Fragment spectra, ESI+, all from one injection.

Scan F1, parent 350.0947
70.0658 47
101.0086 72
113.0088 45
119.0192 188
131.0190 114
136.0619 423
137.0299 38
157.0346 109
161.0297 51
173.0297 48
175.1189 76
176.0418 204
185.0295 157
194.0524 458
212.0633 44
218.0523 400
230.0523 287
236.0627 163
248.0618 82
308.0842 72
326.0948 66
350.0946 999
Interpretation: Precursor loses C2H2O to 308.0842, C5H8O4 to 218.0523. Fragments with one fitting formula: 136.0619 C5H6N5+. Possible markers: 136.0619 (protonated adenine). Tentative formulas, best first: C10H16N5O9+, score 0.08. Energy setting: 27.5.

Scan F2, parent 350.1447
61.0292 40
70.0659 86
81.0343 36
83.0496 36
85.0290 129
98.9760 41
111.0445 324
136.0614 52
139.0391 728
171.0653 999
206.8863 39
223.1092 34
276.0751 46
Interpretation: [M+NH4]+ of C14H20O9; a weak lead is COc1ccc(O)c(OC2OC(CO)C(O)C(O)C2O)c1OC or something close to it. Class: Organooxygen compounds. Confidence 0.51. Energy setting: 27.5.
Ranked candidates for C14H20O9 [M+NH4]+: Koaburaside, COc1cc(OC2OC(CO)C(O)C(O)C2O)cc(OC)c1O 0.23; Leonuriside A, COc1cc(O)cc(OC)c1OC1OC(CO)C(O)C(O)C1O 0.10; COc1ccc(O)c(OC2OC(CO)C(O)C(O)C2O)c1OC 0.05; not listed 0.62
Peak assignments: m/z 61.0292 C2H5O2+; m/z 85.0290 C4H5O2+; m/z 111.0445 C6H7O2+; m/z 139.0391 C7H7O3+; m/z 171.0653 C8H11O4+

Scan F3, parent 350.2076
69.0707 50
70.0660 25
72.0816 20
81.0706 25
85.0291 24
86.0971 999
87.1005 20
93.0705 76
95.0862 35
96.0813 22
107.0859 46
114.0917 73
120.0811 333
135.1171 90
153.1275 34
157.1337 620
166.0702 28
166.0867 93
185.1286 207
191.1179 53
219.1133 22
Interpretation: [M+H]+ of C18H27N3O4; probably Ile-Ala-Phe, CCC(C)C(N)C(=O)NC(C)C(=O)NC(Cc1ccccc1)C(=O)O or a near isomer. Class: Polypeptides. Confidence 0.71. Energy setting: 27.5.
Ranked candidates for C18H27N3O4 [M+H]+: Ile-Ala-Phe, CCC(C)C(N)C(=O)NC(C)C(=O)NC(Cc1ccccc1)C(=O)O 0.71; Leu-Ala-Phe, CC(C)CC(N)C(=O)NC(C)C(=O)NC(Cc1ccccc1)C(=O)O 0.06; not listed 0.23
Peak assignments: m/z 69.0707 C5H9+; m/z 86.0971 C5H12N+; m/z 93.0705 C7H9+; m/z 107.0859 C8H11+; m/z 114.0917 C6H12NO+; m/z 120.0811 C8H10N+; m/z 135.1171 C10H15+; m/z 157.1337 C8H17N2O+; m/z 166.0867 C9H12NO2+; m/z 185.1286 C9H17N2O2+; m/z 191.1179 C11H15N2O+

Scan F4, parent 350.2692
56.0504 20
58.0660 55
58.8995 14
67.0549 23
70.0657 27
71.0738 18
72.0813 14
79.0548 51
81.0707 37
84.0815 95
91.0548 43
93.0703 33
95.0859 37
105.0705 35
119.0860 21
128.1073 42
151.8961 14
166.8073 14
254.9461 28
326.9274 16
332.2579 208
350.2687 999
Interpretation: C21H36NO3+; most likely C21H35NO3 as [M+H]+. No structure assigned. Confidence 0.70. Energy setting: 27.5.
Peak assignments: m/z 56.0504 C3H6N+; m/z 58.0660 C3H8N+; m/z 67.0549 C5H7+; m/z 70.0657 C4H8N+; m/z 72.0813 C4H10N+; m/z 79.0548 C6H7+; m/z 81.0707 C6H9+; m/z 84.0815 C5H10N+; m/z 91.0548 C7H7+; m/z 93.0703 C7H9+; m/z 95.0859 C7H11+; m/z 105.0705 C8H9+; m/z 119.0860 C9H11+; m/z 128.1073 C7H14NO+; m/z 332.2579 C21H34NO2+ (loss of H2O); m/z 350.2687 C21H36NO3+ (precursor)

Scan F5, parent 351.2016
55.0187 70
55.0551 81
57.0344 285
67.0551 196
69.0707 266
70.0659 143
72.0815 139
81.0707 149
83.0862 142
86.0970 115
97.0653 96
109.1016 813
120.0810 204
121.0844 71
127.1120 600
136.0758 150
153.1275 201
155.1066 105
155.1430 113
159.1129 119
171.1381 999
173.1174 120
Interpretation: Precursor loses C6H12O6 to 171.1381. Fragments with one fitting formula: 173.1174 C9H17O3+, 171.1381 C10H19O2+, 159.1129 C7H15N2O2+, 155.1430 C10H19O+, 155.1066 C9H15O2+, 153.1275 C10H17O+, 136.0758 C8H10NO+, 127.1120 C8H15O+, 120.0810 C8H10N+, 109.1016 C8H13+, 97.0653 C6H9O+, 86.0970 C5H12N+. Possible markers: 136.0758 (tyrosine immonium), 120.0810 (phenylalanine immonium). Energy setting: 27.5.

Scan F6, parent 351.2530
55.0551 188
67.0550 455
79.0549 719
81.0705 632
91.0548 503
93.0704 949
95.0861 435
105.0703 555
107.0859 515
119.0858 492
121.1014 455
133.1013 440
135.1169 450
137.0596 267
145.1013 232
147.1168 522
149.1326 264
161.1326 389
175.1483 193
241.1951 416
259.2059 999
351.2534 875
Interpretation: C21H35O4+; most likely C21H34O4 as [M+H]+. No structure assigned. Confidence 0.93. Energy setting: 27.5.
Peak assignments: m/z 55.0551 C4H7+; m/z 67.0550 C5H7+; m/z 79.0549 C6H7+; m/z 81.0705 C6H9+; m/z 91.0548 C7H7+; m/z 93.0704 C7H9+; m/z 95.0861 C7H11+; m/z 105.0703 C8H9+; m/z 107.0859 C8H11+; m/z 119.0858 C9H11+; m/z 121.1014 C9H13+; m/z 133.1013 C10H13+; m/z 135.1169 C10H15+; m/z 137.0596 C8H9O2+; m/z 145.1013 C11H13+; m/z 147.1168 C11H15+; m/z 149.1326 C11H17+; m/z 161.1326 C12H17+; m/z 175.1483 C13H19+; m/z 241.1951 C18H25+; m/z 259.2059 C18H27O+ (loss of C3H8O3); m/z 351.2534 C21H35O4+ (precursor)

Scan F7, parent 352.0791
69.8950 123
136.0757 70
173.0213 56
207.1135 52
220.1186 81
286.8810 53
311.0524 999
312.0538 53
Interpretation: Tentative formulas, best first: C12H19NO9P+, score 0.63; C17H13F3NO4+, score 0.14; C14H19KNO7+, score 0.10. Under C12H19NO9P+: peaks explained: 311.0524 C10H16O9P+, 220.1186 C9H18NO5+, 173.0213 C3H10O6P+, 136.0757 C8H10NO+. Energy setting: 27.5.

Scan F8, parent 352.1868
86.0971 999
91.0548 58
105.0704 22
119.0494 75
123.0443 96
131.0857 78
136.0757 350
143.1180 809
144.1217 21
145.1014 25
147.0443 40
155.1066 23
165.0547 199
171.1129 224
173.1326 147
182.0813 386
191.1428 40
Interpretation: [M+H]+ of C17H25N3O5; a weak lead is Gly-Ile-Tyr, CCC(C)C(NC(=O)CN)C(=O)NC(Cc1ccc(O)cc1)C(=O)O or something close to it. Confidence 0.51. Energy setting: 27.5.
Ranked candidates for C17H25N3O5 [M+H]+: Gly-Leu-Tyr, CC(C)CC(NC(=O)CN)C(=O)NC(Cc1ccc(O)cc1)C(=O)O 0.07; Gly-Ile-Tyr, CCC(C)C(NC(=O)CN)C(=O)NC(Cc1ccc(O)cc1)C(=O)O 0.06; Ile-Gly-Tyr, CCC(C)C(N)C(=O)NCC(=O)NC(Cc1ccc(O)cc1)C(=O)O 0.06; Leu-Gly-Tyr, CC(C)CC(N)C(=O)NCC(=O)NC(Cc1ccc(O)cc1)C(=O)O 0.05; not listed 0.76
Peak assignments: m/z 86.0971 C5H12N+; m/z 91.0548 C7H7+; m/z 119.0494 C8H7O+; m/z 123.0443 C7H7O2+; m/z 131.0857 C10H11+; m/z 136.0757 C8H10NO+; m/z 143.1180 C7H15N2O+; m/z 147.0443 C9H7O2+; m/z 165.0547 C9H9O3+; m/z 171.1129 C8H15N2O2+; m/z 173.1326 C13H17+; m/z 182.0813 C9H12NO3+; m/z 191.1428 C13H19O+

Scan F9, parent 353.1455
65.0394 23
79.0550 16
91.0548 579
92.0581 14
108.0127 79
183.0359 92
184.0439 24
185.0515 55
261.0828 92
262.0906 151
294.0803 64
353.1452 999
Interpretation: Benzyltriphenylphosphonium, c1ccc(C[P+](c2ccccc2)(c2ccccc2)c2ccccc2)cc1; C25H22P, [M]+. No standard was run. Energy setting: 27.5.

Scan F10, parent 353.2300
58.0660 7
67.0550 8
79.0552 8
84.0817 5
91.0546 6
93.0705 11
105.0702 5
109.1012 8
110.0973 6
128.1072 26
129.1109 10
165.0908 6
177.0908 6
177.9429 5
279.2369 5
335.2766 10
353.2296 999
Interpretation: Fragments with one fitting formula: 128.1072 C7H14NO+, 109.1012 C8H13+, 105.0702 C8H9+, 93.0705 C7H9+, 91.0546 C7H7+. Possible markers: 91.0546 (benzyl or tropylium). Energy setting: 27.5.

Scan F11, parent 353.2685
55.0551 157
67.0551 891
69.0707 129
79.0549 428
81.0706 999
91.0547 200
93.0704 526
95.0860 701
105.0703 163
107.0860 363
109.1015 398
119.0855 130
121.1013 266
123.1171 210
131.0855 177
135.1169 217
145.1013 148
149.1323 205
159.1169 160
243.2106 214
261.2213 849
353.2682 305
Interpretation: A weak lead: MG 18:3, C21H36O4, [M+H]+. Confidence 0.57. Energy setting: 27.5.
Peak assignments: m/z 55.0551 C4H7+; m/z 67.0551 C5H7+; m/z 69.0707 C5H9+; m/z 79.0549 C6H7+; m/z 81.0706 C6H9+; m/z 91.0547 C7H7+; m/z 93.0704 C7H9+; m/z 95.0860 C7H11+; m/z 105.0703 C8H9+; m/z 107.0860 C8H11+; m/z 109.1015 C8H13+; m/z 119.0855 C9H11+; m/z 121.1013 C9H13+; m/z 123.1171 C9H15+; m/z 131.0855 C10H11+; m/z 135.1169 C10H15+; m/z 145.1013 C11H13+; m/z 149.1323 C11H17+; m/z 159.1169 C12H15+; m/z 243.2106 C18H27+; m/z 261.2213 C18H29O+ (loss of C3H8O3); m/z 353.2682 C21H37O4+ (precursor)

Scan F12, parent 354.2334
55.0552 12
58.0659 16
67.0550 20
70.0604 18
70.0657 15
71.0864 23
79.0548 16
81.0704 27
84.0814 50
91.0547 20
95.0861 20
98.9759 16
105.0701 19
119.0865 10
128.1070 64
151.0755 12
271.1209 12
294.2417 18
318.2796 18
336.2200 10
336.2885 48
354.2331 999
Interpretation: Fragments with one fitting formula: 128.1070 C7H14NO+, 105.0701 C8H9+, 95.0861 C7H11+, 91.0547 C7H7+, 84.0814 C5H10N+, 81.0704 C6H9+, 79.0548 C6H7+, 70.0657 C4H8N+. Possible markers: 91.0547 (benzyl or tropylium), 84.0814 (lysine or pipecolate immonium), 70.0657 (proline immonium). Energy setting: 27.5.

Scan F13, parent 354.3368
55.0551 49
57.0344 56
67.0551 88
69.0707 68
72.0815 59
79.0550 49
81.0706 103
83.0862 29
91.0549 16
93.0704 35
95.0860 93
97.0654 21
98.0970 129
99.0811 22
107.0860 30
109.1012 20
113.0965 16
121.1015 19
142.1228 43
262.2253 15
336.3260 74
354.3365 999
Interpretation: C22H44NO2+; most likely C22H43NO2 as [M+H]+. No structure assigned. Confidence 0.84. Energy setting: 27.5.
Ranked candidates for C22H43NO2 [M+H]+: 22-aminodocos-13-enoic acid, NCCCCCCCCC=CCCCCCCCCCCCC(=O)O 0.08; CCCCCCC=CCCCCCCCCNCCCCCC(=O)O (in silico) 0.05; CC(=O)CCCCCCCCCCCCCCC1CCC(O)C(C)N1 (in silico) 0.03; not listed 0.84
Peak assignments: m/z 55.0551 C4H7+; m/z 57.0344 C3H5O+; m/z 67.0551 C5H7+; m/z 69.0707 C5H9+; m/z 72.0815 C4H10N+; m/z 79.0550 C6H7+; m/z 81.0706 C6H9+; m/z 83.0862 C6H11+; m/z 91.0549 C7H7+; m/z 93.0704 C7H9+; m/z 95.0860 C7H11+; m/z 97.0654 C6H9O+; m/z 98.0970 C6H12N+; m/z 99.0811 C6H11O+; m/z 107.0860 C8H11+; m/z 109.1012 C8H13+; m/z 113.0965 C7H13O+; m/z 121.1015 C9H13+; m/z 142.1228 C8H16NO+; m/z 336.3260 C22H42NO+ (loss of H2O); m/z 354.3365 C22H44NO2+ (precursor)

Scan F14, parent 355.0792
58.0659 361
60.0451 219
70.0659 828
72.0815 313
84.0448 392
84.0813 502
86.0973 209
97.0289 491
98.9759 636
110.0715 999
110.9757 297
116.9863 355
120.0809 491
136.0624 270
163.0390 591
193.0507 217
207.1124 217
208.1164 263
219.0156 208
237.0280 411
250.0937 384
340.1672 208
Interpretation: Fragments with one fitting formula: 136.0624 C5H6N5+, 120.0809 C8H10N+, 110.0715 C5H8N3+, 97.0289 C5H5O2+, 84.0813 C5H10N+, 84.0448 C4H6NO+. Possible markers: 136.0624 (protonated adenine), 120.0809 (phenylalanine immonium), 110.0715 (histidine immonium). Energy setting: 27.5.

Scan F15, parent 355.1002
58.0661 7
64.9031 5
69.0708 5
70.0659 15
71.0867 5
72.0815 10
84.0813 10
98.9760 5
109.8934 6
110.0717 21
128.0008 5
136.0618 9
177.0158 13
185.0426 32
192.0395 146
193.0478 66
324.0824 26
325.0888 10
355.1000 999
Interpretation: Precursor loses C6H10O5 to 193.0478. Fragments with one fitting formula: 136.0618 C5H6N5+, 110.0717 C5H8N3+, 84.0813 C5H10N+. Tentative formulas, best first: C12H15N6O7+, score 0.25. Energy setting: 27.5.

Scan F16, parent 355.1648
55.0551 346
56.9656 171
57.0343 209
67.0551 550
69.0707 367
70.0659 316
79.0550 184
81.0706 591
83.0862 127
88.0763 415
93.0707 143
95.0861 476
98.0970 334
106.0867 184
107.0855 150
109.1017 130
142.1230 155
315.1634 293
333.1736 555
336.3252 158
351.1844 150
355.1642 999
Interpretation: Fragments with one fitting formula: 142.1230 C8H16NO+, 109.1017 C8H13+, 107.0855 C8H11+, 106.0867 C4H12NO2+, 98.0970 C6H12N+, 95.0861 C7H11+, 88.0763 C4H10NO+, 83.0862 C6H11+. Energy setting: 27.5.

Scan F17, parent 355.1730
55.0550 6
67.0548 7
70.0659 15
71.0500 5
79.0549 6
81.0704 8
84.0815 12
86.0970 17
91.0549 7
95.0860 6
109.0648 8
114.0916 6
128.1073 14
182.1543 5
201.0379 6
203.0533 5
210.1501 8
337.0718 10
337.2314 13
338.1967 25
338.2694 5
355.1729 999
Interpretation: Fragments with one fitting formula: 128.1073 C7H14NO+, 114.0916 C6H12NO+, 109.0648 C7H9O+, 95.0860 C7H11+, 91.0549 C7H7+, 86.0970 C5H12N+, 81.0704 C6H9+, 67.0548 C5H7+. Possible markers: 91.0549 (benzyl or tropylium), 86.0970 (leucine or isoleucine immonium). Energy setting: 27.5.

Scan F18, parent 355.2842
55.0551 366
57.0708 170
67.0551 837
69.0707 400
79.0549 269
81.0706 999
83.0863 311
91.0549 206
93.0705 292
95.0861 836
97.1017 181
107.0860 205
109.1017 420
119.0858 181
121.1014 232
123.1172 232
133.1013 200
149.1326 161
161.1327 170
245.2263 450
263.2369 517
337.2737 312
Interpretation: C21H39O4+; most likely C21H38O4 as [M+H]+. No structure assigned. Confidence 0.97. Energy setting: 27.5.
Peak assignments: m/z 55.0551 C4H7+; m/z 57.0708 C4H9+; m/z 67.0551 C5H7+; m/z 69.0707 C5H9+; m/z 79.0549 C6H7+; m/z 81.0706 C6H9+; m/z 83.0863 C6H11+; m/z 91.0549 C7H7+; m/z 93.0705 C7H9+; m/z 95.0861 C7H11+; m/z 97.1017 C7H13+; m/z 107.0860 C8H11+; m/z 109.1017 C8H13+; m/z 119.0858 C9H11+; m/z 121.1014 C9H13+; m/z 123.1172 C9H15+; m/z 133.1013 C10H13+; m/z 149.1326 C11H17+; m/z 161.1327 C12H17+; m/z 245.2263 C18H29+; m/z 263.2369 C18H31O+ (loss of C3H8O3); m/z 337.2737 C21H37O3+ (loss of H2O)

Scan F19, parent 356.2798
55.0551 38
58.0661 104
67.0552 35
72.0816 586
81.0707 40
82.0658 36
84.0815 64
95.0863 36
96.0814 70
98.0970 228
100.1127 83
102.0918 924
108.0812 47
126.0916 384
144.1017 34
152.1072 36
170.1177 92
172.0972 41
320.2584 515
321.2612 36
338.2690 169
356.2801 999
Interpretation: C20H38NO4+; most likely C20H37NO4 as [M+H]+. No structure assigned. Confidence 0.84. Energy setting: 27.5.
Peak assignments: m/z 55.0551 C4H7+; m/z 58.0661 C3H8N+; m/z 72.0816 C4H10N+; m/z 81.0707 C6H9+; m/z 84.0815 C5H10N+; m/z 96.0814 C6H10N+; m/z 98.0970 C6H12N+; m/z 100.1127 C6H14N+; m/z 102.0918 C5H12NO+; m/z 108.0812 C7H10N+; m/z 126.0916 C7H12NO+; m/z 170.1177 C9H16NO2+; m/z 172.0972 C8H14NO3+; m/z 320.2584 C20H34NO2+ (loss of 2 H2O); m/z 338.2690 C20H36NO3+ (loss of H2O); m/z 356.2801 C20H38NO4+ (precursor)

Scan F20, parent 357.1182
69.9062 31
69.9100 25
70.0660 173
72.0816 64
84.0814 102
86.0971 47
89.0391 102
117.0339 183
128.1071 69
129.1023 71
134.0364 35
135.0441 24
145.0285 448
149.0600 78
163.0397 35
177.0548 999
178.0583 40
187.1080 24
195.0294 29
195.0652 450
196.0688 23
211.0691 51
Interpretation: Precursor loses C6H10O5 to 195.0652, C6H12O6 to 177.0548. Fragments with one fitting formula: 129.1023 C6H13N2O+, 128.1071 C7H14NO+, 89.0391 C7H5+. Energy setting: 27.5.

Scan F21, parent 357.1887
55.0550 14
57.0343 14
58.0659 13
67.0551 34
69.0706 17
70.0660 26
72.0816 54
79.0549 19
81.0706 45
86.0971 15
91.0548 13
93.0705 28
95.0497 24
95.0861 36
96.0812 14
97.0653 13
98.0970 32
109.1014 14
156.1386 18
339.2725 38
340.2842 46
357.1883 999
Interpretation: Fragments with one fitting formula: 156.1386 C9H18NO+, 109.1014 C8H13+, 98.0970 C6H12N+, 97.0653 C6H9O+, 96.0812 C6H10N+, 95.0861 C7H11+, 95.0497 C6H7O+, 93.0705 C7H9+, 91.0548 C7H7+, 79.0549 C6H7+. Possible markers: 91.0548 (benzyl or tropylium). Energy setting: 27.5.

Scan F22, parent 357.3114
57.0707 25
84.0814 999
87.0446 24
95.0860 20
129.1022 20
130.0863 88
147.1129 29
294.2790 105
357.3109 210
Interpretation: C20H41N2O3+; most likely C20H40N2O3 as [M+H]+. No structure assigned. Class: Carboxylic acids and derivatives. Confidence 0.99. Energy setting: 27.5.
Ranked candidates for C20H40N2O3 [M+H]+: N6-myristoyl lysine, CCCCCCCCCCCCCC(=O)NCCCCC(N)C(=O)O 0.13; Lys-C14:0, CCCCCCCCCCCCCC(=O)NC(CCCCN)C(=O)O 0.13; not listed 0.74
Peak assignments: m/z 84.0814 C5H10N+; m/z 130.0863 C6H12NO2+; m/z 294.2790 C19H36NO+ (loss of CH5NO2); m/z 357.3109 C20H41N2O3+ (precursor)

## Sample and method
Study organism: Pinellia ternata
Mass spectrometer: Q Exactive
Data set: Reference metabolome of Pinellia ternata, several tissues, redundant spectra removed
